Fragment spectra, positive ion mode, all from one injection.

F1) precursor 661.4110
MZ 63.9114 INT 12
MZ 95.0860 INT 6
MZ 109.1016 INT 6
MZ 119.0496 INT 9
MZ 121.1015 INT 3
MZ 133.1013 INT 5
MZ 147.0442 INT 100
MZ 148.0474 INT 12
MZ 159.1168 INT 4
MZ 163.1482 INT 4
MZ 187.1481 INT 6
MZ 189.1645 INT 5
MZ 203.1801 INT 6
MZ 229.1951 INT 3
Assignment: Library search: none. Formula: undetermined. By mass alone: 109.1016 C8H13+, 95.0860 C7H11+. Retention time: 6.8 min.

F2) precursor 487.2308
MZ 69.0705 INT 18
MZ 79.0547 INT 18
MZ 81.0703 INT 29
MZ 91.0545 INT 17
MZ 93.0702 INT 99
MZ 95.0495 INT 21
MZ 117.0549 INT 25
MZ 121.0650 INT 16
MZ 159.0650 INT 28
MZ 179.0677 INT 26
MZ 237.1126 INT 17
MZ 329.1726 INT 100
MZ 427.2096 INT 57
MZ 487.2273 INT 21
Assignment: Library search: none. Formula: undetermined. By mass alone: 121.0650 C8H9O+, 117.0549 C5H9O3+, 95.0495 C6H7O+, 93.0702 C7H9+, 91.0545 C7H7+, 81.0703 C6H9+, 79.0547 C6H7+, 69.0705 C5H9+. Commonly read as 91.0545 (benzyl or tropylium), though other structures fit. Retention time: 6.8 min.

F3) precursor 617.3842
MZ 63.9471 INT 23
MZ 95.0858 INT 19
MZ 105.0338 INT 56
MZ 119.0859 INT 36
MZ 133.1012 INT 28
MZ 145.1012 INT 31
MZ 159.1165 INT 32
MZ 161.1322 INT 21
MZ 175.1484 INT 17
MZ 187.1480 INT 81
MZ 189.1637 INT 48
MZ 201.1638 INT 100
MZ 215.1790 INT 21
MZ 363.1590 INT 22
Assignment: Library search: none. Formula: undetermined. By mass alone: 161.1322 C12H17+, 159.1165 C12H15+, 145.1012 C11H13+, 119.0859 C9H11+, 95.0858 C7H11+. Retention time: 6.8 min.

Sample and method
Organism: Euphorbiaceae
MS platform: Q-Exactive Plus
Preparation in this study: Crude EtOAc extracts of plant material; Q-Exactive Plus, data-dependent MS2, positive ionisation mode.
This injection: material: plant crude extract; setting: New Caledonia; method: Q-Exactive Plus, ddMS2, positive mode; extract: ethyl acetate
Title: New Caledonian Euphorbiaceae part1
